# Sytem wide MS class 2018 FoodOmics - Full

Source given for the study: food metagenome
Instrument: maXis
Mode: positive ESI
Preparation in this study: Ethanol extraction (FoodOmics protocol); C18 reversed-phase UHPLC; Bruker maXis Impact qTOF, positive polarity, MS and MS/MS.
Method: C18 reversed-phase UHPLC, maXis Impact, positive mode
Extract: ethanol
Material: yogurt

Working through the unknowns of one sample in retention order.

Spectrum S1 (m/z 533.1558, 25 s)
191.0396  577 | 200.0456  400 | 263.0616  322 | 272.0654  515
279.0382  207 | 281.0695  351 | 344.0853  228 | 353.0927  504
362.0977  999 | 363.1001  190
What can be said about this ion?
Precursor loses C6H12O6 to 353.0927. Ranked ion formulas (unconfirmed): C20H29N4O11S+ (100% of fragment height). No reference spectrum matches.

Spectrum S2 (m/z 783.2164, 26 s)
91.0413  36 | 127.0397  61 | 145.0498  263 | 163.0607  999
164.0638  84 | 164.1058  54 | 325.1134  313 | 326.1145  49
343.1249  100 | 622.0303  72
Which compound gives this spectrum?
By mass alone: 163.0607 C6H11O5+, 127.0397 C6H7O3+. Formula: undetermined. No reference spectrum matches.

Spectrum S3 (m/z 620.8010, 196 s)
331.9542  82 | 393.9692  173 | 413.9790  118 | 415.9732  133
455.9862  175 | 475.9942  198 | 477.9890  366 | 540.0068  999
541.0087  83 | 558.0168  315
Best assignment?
Likely inorganic or metal-containing ion. (p = 0.80)

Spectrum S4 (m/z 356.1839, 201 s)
86.0981  126 | 104.1079  193 "C5H14NO+" | 125.0000  283 "C2H6O4P+" | 173.1174  145 "C9H17O3+"
184.0744  999 "C5H15NO4P+" | 185.0745  35
Best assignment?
Likely the lipid LPC 6:0 (C14H30NO7P, [M+H]+). (p = 0.75)

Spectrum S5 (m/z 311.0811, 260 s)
92.0507  103 "C6H6N+ (piece *c1ccc(N)cc1)" | 108.0453  414 "C6H6NO+" | 154.0605  110 | 156.0120  294 "C6H6NO2S+ (piece *S(=O)(=O)c1ccc(N)cc1)"
156.0771  999 "C6H10N3O2+ (piece *Nc1cc(OC)nc(OC)n1)" | 157.0790  58 | 173.0574  71 | 218.0232  72 "C6H8N3O4S+ (piece *S(=O)(=O)Nc1cc(OC)nc(OC)n1)"
245.1042  103 "C12H13N4O2+ (loss of H2O2S)" | 311.0817  130 "precursor"
Annotation?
Likely Sulfadimethoxine, COc1cc(NS(=O)(=O)c2ccc(N)cc2)nc(OC)n1 (C12H14N4O4S, [M+H]+). Likely class: Benzene and substituted derivatives. (p = 0.79).
Chance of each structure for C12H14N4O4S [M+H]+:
Sulfadimethoxine, COc1cc(NS(=O)(=O)c2ccc(N)cc2)nc(OC)n1, p=0.79
sulphamoprine, COc1cc(OC)nc(NS(=O)(=O)c2ccc(N)cc2)n1, p=0.09
Sulfadoxine, COc1ncnc(NS(=O)(=O)c2ccc(N)cc2)c1OC, p=0.05
something else, p=0.07

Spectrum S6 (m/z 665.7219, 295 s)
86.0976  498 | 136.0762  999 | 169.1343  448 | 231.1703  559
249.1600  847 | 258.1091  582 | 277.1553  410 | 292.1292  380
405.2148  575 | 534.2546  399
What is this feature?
By mass alone: 169.1343 C9H17N2O+, 136.0762 C8H10NO+. Formula: undetermined. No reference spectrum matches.

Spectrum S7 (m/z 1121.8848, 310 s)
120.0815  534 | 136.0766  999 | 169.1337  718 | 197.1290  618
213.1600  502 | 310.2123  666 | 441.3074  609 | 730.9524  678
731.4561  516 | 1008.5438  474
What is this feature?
By mass alone: 136.0766 C8H10NO+, 120.0815 C8H10N+. Formula: undetermined. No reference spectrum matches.

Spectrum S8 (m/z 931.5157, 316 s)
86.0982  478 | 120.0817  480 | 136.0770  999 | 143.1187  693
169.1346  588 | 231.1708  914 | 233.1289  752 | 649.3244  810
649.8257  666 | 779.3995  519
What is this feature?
By mass alone: 169.1346 C9H17N2O+, 143.1187 C7H15N2O+, 120.0817 C8H10N+. Formula: undetermined. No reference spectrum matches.

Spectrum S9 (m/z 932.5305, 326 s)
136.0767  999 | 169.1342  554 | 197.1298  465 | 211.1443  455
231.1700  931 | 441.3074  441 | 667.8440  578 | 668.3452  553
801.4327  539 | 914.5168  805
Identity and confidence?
By mass alone: 169.1342 C9H17N2O+, 136.0767 C8H10NO+. Formula: undetermined. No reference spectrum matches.

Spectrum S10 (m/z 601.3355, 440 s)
95.0872  30 | 98.9835  35 | 109.0298  21 | 155.0104  157 "C3H8O5P+"
173.0202  36 | 261.0393  33 | 335.0728  50 | 341.3056  999 "C21H41O3+"
342.3102  275 | 343.3127  58
Which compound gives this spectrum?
Likely the lipid LPI 18:0 (C27H53O12P, [M+H]+). (p = 0.78)

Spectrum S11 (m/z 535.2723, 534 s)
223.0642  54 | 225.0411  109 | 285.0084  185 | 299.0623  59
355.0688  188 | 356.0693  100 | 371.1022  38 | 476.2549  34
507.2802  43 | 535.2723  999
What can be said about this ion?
Likely siloxane background ion. (p = 0.95)

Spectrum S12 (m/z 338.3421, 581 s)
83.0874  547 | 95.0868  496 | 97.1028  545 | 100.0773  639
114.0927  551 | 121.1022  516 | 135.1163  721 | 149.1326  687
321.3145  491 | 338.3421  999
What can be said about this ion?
Likely formula C22H43NO ([M+H]+, ion C22H44NO+).

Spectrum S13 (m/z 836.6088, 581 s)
256.2636  313 "C16H34NO+" | 274.2739  181 | 365.1014  103 | 413.2674  230
449.3246  188 | 494.4944  999 "C32H64NO2+" | 495.5014  345 | 496.4989  95
512.5031  534 | 513.5079  217
Best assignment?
Likely the lipid Hex2Cer 32:0;O2 (C44H85NO13, [M+H]+). (p = 0.71)

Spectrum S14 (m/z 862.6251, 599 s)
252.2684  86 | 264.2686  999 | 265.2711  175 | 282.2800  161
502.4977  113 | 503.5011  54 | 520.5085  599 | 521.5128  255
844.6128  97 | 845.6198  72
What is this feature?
Ion formula C46H88NO13+; adduct and structure open. A better scan would help confirm this.

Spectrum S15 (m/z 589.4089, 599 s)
271.1932  157 | 293.2024  50 | 319.2270  183 "C20H31O3+" | 447.3102  102 "C25H44NaO5+"
451.3424  98 | 473.3248  158 "C27H46NaO5+" | 501.3562  52 "C29H50NaO5+ (loss of C4H8O2)" | 502.3590  57
503.3736  94 | 589.4073  999 "precursor"
What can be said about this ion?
Best ion formula, uncertain: C33H58NaO7+.

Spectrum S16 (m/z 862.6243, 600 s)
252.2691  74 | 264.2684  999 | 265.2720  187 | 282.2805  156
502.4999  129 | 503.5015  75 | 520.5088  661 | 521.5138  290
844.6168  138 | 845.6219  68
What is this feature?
Ion formula C46H88NO13+; adduct and structure open. A better scan would help confirm this.

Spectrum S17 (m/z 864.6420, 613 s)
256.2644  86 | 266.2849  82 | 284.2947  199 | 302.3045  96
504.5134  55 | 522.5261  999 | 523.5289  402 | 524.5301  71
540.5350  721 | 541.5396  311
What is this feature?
A weak lead: Hex2Cer 34:0;O2, C46H89NO13, [M+H]+.

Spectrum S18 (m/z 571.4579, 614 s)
127.1130  198 "C8H15O+" | 271.1909  999 "C15H27O4+" | 272.1926  164 | 299.2225  629 "C17H31O4+"
300.2265  198 | 327.2516  178 | 437.3635  238 "C27H49O4+" | 453.3596  166 "C27H49O5+"
465.3921  257 | 481.3908  167 "C29H53O5+ (loss of C4H10O2)"
Which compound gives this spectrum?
Best ion formula, uncertain: C33H63O7+.

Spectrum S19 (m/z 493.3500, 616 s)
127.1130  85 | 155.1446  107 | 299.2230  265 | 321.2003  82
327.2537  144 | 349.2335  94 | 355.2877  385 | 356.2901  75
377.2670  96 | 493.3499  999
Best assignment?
Ion formula C27H50NaO6+; adduct and structure open. A better scan would help confirm this.

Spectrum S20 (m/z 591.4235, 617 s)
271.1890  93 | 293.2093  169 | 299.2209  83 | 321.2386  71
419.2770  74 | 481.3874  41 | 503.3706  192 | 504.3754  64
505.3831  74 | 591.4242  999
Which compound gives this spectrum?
Likely formula C33H60O7 ([M+Na]+, ion C33H60NaO7+).

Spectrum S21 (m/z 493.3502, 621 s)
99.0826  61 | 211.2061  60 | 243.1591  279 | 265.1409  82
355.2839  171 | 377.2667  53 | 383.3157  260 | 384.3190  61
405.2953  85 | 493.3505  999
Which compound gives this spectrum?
Ion formula C27H50NaO6+; adduct and structure open.

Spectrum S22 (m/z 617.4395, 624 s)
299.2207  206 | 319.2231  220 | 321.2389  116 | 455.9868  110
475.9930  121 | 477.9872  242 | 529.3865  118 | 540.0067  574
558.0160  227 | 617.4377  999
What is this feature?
Best ion formula, uncertain: C35H62NaO7+.

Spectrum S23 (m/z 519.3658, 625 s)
135.1173  89 "C10H15+" | 264.2694  229 | 265.2701  47 | 297.2056  119 "C15H30NaO4+"
319.1849  44 | 327.2519  70 "C17H36NaO4+" | 409.3327  228 "C25H45O4+" | 410.3357  47
431.3130  66 | 519.3661  999 "precursor"
What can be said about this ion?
Ion formula C29H52NaO6+; adduct and structure open. Likely class: Glycerolipids. (p = 0.92)

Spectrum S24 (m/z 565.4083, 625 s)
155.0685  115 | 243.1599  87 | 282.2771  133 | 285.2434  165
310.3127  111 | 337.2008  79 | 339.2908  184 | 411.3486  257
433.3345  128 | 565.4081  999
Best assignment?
Formula: undetermined. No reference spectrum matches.

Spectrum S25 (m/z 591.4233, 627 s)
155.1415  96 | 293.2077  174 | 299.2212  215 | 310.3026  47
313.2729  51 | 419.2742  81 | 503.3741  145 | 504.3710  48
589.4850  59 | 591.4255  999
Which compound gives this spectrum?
Best ion formula, uncertain: C33H60NaO7+. A better scan would help confirm this.

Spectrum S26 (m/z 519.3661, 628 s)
95.0865  30 "C7H11+" | 215.1284  228 "C11H19O4+" | 216.1313  35 | 237.1106  79 "C11H18NaO4+"
265.2516  34 "C16H34NaO+" | 409.3320  332 | 410.3333  104 | 431.3129  129
432.3205  29 | 519.3664  999 "precursor"
What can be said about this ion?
Best ion formula, uncertain: C29H52NaO6+.

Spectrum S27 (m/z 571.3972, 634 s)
127.1117  76 "C8H15O+" | 271.1912  184 "C15H27O4+" | 272.1938  45 | 293.1724  46
405.2986  90 "C23H42NaO4+" | 461.3603  145 | 462.3763  48 | 483.3441  100
484.3530  48 "C29H49NaO4+•" | 571.3977  999 "precursor"
Identity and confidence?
Best ion formula, uncertain: C33H56NaO6+.

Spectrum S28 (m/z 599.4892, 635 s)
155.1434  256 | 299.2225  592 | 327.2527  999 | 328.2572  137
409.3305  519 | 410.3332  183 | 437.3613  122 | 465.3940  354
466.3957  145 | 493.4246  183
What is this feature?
By mass alone: 155.1434 C10H19O+. Formula: undetermined. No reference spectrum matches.

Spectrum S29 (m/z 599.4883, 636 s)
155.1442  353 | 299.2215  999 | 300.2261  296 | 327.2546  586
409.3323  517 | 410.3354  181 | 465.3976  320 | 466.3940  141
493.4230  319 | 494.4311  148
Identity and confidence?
By mass alone: 155.1442 C10H19O+. Formula: undetermined. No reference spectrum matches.

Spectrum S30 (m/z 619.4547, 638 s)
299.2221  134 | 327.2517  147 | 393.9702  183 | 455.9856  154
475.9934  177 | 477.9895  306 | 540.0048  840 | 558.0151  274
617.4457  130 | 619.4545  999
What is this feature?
Best ion formula, uncertain: C35H64NaO7+. A better scan would help confirm this. Much of the strong signal is not assigned to this ion.

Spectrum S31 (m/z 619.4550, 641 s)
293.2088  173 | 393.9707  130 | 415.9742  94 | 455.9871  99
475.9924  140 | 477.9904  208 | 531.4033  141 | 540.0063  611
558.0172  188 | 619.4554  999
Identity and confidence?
Best ion formula, uncertain: C35H64NaO7+.

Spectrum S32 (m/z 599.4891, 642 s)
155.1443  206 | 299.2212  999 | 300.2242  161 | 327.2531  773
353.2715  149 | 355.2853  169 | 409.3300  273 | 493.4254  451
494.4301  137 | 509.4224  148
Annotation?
Best ion formula, uncertain: C35H67O7+.

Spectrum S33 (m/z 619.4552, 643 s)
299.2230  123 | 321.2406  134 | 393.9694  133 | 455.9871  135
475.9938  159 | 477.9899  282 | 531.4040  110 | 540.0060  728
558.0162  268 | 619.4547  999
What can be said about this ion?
Best ion formula, uncertain: C35H64NaO7+. A better scan would help confirm this. Much of the strong signal is not assigned to this ion.

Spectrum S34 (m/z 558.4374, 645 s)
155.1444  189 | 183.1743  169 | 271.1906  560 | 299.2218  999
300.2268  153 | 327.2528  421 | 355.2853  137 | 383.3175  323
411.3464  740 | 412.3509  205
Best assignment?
Best ion formula, uncertain: C31H60NO7+.
